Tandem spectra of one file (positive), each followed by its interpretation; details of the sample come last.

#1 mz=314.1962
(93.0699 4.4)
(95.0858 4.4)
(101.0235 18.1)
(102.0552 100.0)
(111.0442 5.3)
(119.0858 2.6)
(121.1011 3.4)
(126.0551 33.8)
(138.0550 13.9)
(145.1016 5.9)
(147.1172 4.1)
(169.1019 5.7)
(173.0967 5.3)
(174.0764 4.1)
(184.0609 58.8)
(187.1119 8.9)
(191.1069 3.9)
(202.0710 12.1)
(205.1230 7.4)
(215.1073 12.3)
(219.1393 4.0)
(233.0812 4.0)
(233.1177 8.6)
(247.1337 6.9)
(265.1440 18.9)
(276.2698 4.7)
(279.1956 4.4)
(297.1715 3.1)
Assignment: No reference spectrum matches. Formula: undetermined. By mass alone: 169.1019 C13H13+, 138.0550 C7H8NO2+, 126.0551 C6H8NO2+, 111.0442 C6H7O2+, 102.0552 C4H8NO2+, 101.0235 C4H5O3+. tR 9.4 min.

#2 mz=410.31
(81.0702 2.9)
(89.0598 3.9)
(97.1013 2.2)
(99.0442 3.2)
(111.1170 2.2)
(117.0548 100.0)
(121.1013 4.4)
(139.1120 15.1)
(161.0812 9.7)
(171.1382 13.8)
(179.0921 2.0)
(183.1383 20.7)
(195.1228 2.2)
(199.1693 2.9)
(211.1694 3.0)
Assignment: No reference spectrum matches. Formula: undetermined. By mass alone: 171.1382 C10H19O2+, 161.0812 C7H13O4+, 139.1120 C9H15O+, 117.0548 C5H9O3+. tR 9.7 min.

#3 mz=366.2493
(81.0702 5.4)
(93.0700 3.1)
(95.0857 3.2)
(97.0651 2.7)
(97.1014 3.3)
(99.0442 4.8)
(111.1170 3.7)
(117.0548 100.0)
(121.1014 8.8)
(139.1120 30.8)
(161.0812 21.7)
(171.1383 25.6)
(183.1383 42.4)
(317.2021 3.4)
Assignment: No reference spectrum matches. Formula: undetermined. By mass alone: 171.1383 C10H19O2+, 161.0812 C7H13O4+, 139.1120 C9H15O+, 121.1014 C9H13+, 117.0548 C5H9O3+, 81.0702 C6H9+. tR 9.8 min.

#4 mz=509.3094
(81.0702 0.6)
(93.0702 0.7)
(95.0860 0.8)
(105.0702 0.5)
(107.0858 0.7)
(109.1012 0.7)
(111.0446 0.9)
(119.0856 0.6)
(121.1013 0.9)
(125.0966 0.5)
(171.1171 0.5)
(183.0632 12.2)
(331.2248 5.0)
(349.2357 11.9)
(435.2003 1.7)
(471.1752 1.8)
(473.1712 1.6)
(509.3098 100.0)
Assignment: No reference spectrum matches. Formula: undetermined. By mass alone: 121.1013 C9H13+, 111.0446 C6H7O2+, 109.1012 C8H13+, 107.0858 C8H11+, 95.0860 C7H11+, 93.0702 C7H9+, 81.0702 C6H9+. tR 10.4 min.

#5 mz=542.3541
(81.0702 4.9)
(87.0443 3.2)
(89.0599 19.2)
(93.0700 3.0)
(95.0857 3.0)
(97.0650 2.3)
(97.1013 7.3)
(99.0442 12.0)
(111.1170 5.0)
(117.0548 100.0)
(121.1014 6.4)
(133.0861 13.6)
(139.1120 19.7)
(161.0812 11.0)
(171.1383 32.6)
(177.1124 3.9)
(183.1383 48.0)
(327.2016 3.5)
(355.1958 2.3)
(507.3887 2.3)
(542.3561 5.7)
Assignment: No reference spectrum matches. Formula: undetermined. By mass alone: 171.1383 C10H19O2+, 161.0812 C7H13O4+, 139.1120 C9H15O+, 133.0861 C6H13O3+, 121.1014 C9H13+, 117.0548 C5H9O3+, 111.1170 C8H15+, 99.0442 C5H7O2+, 97.1013 C7H13+, 89.0599 C4H9O2+. tR 9.5 min.

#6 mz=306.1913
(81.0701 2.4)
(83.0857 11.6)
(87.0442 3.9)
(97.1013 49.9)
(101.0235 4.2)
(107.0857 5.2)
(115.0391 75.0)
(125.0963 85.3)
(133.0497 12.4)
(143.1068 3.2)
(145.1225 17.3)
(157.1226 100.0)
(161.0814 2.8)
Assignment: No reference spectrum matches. Formula: undetermined. By mass alone: 157.1226 C9H17O2+, 145.1225 C8H17O2+, 133.0497 C5H9O4+, 125.0963 C8H13O+, 115.0391 C5H7O3+, 97.1013 C7H13+, 83.0857 C6H11+. tR 9.3 min.

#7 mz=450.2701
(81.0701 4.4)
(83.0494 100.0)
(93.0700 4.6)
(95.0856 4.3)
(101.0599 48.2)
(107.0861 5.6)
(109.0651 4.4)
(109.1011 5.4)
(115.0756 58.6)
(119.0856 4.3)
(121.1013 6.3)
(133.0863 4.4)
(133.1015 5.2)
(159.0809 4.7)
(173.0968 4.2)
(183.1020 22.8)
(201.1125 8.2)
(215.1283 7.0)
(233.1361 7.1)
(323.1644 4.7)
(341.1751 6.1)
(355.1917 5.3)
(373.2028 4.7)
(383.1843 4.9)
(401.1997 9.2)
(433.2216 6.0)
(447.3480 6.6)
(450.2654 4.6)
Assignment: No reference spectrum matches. Formula: undetermined. By mass alone: 133.1015 C10H13+, 121.1013 C9H13+, 115.0756 C6H11O2+, 109.1011 C8H13+, 107.0861 C8H11+, 101.0599 C5H9O2+, 83.0494 C5H7O+. tR 9.8 min.

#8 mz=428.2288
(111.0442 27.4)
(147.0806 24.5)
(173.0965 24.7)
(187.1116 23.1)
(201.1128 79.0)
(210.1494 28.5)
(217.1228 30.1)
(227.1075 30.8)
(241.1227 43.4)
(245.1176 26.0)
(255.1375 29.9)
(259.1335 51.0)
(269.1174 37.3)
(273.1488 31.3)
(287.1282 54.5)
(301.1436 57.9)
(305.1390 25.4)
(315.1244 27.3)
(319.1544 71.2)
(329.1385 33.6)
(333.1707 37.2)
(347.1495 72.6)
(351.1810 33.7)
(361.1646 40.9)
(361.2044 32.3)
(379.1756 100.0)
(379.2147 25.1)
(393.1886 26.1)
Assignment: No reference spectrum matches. Formula: undetermined. By mass alone: 111.0442 C6H7O2+. tR 9.4 min.

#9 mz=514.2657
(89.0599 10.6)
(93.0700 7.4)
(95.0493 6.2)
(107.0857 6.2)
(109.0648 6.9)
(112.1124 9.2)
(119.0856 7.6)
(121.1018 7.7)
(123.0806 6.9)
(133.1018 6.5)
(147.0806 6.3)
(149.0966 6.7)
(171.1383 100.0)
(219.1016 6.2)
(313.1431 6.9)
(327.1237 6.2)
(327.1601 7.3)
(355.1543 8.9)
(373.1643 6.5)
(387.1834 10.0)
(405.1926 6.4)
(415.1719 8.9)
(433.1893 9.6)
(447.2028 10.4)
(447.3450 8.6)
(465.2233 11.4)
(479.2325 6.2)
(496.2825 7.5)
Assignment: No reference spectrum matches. Formula: undetermined. By mass alone: 171.1383 C10H19O2+, 149.0966 C10H13O+, 133.1018 C10H13+, 123.0806 C8H11O+, 121.1018 C9H13+, 119.0856 C9H11+, 112.1124 C7H14N+, 109.0648 C7H9O+, 107.0857 C8H11+, 95.0493 C6H7O+, 93.0700 C7H9+, 89.0599 C4H9O2+. tR 9.3 min.

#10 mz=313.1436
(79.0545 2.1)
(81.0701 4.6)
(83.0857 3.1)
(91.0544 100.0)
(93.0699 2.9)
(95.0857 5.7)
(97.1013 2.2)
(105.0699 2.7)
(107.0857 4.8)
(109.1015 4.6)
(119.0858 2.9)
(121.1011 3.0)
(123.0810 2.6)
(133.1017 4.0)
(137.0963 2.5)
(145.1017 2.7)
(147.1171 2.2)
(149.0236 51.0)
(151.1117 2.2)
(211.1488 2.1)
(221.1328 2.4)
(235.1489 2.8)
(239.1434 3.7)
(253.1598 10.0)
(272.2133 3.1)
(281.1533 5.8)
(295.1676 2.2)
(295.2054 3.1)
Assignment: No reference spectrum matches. Formula: undetermined. By mass alone: 95.0857 C7H11+, 91.0544 C7H7+. tR 10.5 min.

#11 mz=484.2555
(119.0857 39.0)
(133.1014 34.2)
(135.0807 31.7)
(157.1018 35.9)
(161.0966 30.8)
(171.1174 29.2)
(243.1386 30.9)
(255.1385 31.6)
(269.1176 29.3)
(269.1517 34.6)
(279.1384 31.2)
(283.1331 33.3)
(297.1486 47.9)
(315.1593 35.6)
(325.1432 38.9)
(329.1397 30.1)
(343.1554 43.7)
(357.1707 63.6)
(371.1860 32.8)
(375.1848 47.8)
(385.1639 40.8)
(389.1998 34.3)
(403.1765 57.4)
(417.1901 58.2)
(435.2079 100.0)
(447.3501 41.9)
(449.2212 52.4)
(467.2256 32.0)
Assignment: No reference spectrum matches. Formula: undetermined. By mass alone: 171.1174 C13H15+, 157.1018 C12H13+, 135.0807 C9H11O+, 133.1014 C10H13+, 119.0857 C9H11+. tR 9.4 min.

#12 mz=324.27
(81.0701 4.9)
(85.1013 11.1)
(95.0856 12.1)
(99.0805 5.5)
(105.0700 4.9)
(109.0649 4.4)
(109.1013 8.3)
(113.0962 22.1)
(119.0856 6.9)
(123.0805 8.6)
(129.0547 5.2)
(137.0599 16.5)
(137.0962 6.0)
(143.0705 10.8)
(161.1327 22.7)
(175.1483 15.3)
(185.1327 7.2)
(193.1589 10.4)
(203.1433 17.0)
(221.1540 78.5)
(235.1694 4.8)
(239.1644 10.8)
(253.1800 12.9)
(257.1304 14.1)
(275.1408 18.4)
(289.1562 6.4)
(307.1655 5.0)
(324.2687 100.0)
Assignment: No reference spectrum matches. Formula: undetermined. By mass alone: 161.1327 C12H17+, 123.0805 C8H11O+, 119.0856 C9H11+, 113.0962 C7H13O+, 109.1013 C8H13+, 109.0649 C7H9O+, 105.0700 C8H9+, 99.0805 C6H11O+, 95.0856 C7H11+, 85.1013 C6H13+, 81.0701 C6H9+. tR 9.9 min.

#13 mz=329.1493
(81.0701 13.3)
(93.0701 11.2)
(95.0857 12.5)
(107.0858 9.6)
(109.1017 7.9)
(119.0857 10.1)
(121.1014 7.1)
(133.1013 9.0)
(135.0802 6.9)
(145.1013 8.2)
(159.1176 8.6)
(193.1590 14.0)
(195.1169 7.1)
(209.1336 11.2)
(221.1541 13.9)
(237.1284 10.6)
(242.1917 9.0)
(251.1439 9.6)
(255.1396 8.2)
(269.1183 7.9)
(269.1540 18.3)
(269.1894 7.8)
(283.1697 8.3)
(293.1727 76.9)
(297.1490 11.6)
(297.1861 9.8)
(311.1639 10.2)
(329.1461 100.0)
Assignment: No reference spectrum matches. Formula: undetermined. By mass alone: 159.1176 C12H15+, 145.1013 C11H13+, 135.0802 C9H11O+, 133.1013 C10H13+, 121.1014 C9H13+, 119.0857 C9H11+, 109.1017 C8H13+, 107.0858 C8H11+, 95.0857 C7H11+, 93.0701 C7H9+, 81.0701 C6H9+. tR 9.9 min.

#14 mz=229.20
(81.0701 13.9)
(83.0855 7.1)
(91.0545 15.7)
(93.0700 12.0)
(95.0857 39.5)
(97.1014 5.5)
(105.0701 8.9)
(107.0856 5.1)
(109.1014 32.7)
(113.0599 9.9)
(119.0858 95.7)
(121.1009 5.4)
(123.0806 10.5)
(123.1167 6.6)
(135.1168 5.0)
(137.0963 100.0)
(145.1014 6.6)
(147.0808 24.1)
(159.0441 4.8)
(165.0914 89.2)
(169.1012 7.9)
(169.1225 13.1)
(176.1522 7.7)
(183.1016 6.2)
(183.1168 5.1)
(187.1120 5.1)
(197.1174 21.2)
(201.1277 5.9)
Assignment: Tentative composition C13H26NO2+. What was isolated is the M+1 isotope of that ion. tR 9.4 min.

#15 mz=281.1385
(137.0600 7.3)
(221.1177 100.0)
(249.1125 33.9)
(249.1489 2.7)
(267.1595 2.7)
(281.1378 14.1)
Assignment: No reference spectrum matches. Formula: undetermined. By mass alone: 137.0600 C8H9O2+. tR 9.2 min.

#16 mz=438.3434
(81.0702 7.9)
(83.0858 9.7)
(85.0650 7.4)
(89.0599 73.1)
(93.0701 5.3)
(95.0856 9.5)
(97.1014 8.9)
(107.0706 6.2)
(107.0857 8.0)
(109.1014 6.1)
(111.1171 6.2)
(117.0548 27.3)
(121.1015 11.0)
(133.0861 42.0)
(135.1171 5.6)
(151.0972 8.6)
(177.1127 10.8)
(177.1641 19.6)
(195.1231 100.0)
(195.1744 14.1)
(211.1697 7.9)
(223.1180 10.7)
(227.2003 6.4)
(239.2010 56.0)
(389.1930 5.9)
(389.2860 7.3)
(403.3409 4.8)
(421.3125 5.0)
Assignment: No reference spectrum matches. Formula: undetermined. By mass alone: 151.0972 C6H15O4+, 135.1171 C10H15+, 133.0861 C6H13O3+, 121.1015 C9H13+, 117.0548 C5H9O3+, 111.1171 C8H15+, 109.1014 C8H13+, 107.0857 C8H11+, 107.0706 C4H11O3+, 97.1014 C7H13+, 95.0856 C7H11+, 93.0701 C7H9+, 89.0599 C4H9O2+, 85.0650 C5H9O+, 83.0858 C6H11+, 81.0702 C6H9+. tR 10.2 min.

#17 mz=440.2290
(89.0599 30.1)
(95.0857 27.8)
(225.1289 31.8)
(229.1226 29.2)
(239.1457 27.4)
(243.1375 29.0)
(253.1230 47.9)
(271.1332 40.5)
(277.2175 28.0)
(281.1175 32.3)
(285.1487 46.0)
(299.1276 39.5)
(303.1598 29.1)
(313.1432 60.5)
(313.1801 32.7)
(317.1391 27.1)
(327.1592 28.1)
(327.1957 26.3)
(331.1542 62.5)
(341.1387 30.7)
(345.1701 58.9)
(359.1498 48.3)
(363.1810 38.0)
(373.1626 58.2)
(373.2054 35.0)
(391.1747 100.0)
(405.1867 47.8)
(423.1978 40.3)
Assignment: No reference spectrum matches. Formula: undetermined. By mass alone: 95.0857 C7H11+, 89.0599 C4H9O2+. tR 9.3 min.

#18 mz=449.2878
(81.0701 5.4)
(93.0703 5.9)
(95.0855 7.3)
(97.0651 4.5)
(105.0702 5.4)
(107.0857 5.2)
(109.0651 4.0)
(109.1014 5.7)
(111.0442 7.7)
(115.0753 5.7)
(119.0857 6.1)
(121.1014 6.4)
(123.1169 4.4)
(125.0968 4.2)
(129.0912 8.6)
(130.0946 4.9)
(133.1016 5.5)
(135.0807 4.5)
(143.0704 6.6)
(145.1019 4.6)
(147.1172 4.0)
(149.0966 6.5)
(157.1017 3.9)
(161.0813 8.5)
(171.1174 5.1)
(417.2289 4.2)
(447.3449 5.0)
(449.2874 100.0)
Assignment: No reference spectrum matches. Formula: undetermined. By mass alone: 171.1174 C13H15+, 161.0813 C7H13O4+, 157.1017 C12H13+, 149.0966 C10H13O+, 147.1172 C11H15+, 145.1019 C11H13+, 143.0704 C7H11O3+, 135.0807 C9H11O+, 133.1016 C10H13+, 129.0912 C7H13O2+, 125.0968 C8H13O+, 123.1169 C9H15+, 121.1014 C9H13+, 119.0857 C9H11+, 115.0753 C6H11O2+, 111.0442 C6H7O2+, 109.1014 C8H13+, 109.0651 C7H9O+, 107.0857 C8H11+, 105.0702 C8H9+, 97.0651 C6H9O+, 95.0855 C7H11+, 93.0703 C7H9+, 81.0701 C6H9+. tR 10.4 min.

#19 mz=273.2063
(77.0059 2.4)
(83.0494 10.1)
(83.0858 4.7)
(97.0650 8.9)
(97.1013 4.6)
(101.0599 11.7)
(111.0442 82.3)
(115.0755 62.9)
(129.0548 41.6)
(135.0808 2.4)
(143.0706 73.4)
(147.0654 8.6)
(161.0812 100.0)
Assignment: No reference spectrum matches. Formula: undetermined. By mass alone: 161.0812 C7H13O4+, 147.0654 C6H11O4+, 143.0706 C7H11O3+, 129.0548 C6H9O3+, 115.0755 C6H11O2+, 101.0599 C5H9O2+, 97.0650 C6H9O+, 83.0494 C5H7O+. tR 10.8 min.

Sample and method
Source given for the study: environmental samples
MS platform: Q Exactive
Material: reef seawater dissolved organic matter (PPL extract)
Setting: coral reef, Moorea
Extract: solid-phase extraction (PPL)
Study: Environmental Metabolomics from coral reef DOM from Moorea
